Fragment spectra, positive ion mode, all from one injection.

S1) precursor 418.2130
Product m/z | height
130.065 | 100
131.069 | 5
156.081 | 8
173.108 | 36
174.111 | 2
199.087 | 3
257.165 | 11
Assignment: C25H28N3O3+; most likely C25H27N3O3 as [M+H]+. No structure assigned. Confidence 0.71. RT = 6.0 min.
Assigned peaks: 257.165 C16H21N2O+; 173.108 C11H13N2+; 156.081 C11H10N+; 130.065 C9H8N+

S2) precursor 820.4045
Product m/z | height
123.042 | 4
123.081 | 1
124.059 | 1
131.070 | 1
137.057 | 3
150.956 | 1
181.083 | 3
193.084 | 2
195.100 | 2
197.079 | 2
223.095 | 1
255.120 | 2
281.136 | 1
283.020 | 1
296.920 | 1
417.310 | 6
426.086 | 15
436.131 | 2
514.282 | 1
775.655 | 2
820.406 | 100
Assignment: Small ions: 131.070 C6H11O3+, 123.081 C8H11O+. RT = 8.3 min

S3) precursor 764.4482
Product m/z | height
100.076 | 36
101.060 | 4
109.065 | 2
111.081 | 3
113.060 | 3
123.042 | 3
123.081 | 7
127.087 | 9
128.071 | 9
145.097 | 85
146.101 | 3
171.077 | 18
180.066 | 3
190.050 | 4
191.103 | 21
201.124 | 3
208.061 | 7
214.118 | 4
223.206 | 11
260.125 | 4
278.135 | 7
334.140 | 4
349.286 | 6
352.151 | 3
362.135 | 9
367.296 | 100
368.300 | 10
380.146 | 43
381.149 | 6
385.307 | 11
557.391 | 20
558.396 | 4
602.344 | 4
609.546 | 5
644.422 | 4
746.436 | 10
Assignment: Mass differences fit H2O to 746.436. Small ions: 128.071 C6H10NO2+, 127.087 C6H11N2O+, 123.081 C8H11O+, 100.076 C5H10NO+. RT = 7.1 min

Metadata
Species: Streptomyces sp.
Instrument: Q Exactive
Time: 14 days
Extract: methanol
Material: culture extract
Method: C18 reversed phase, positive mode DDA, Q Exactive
Medium: ISP-2 agar
Dataset: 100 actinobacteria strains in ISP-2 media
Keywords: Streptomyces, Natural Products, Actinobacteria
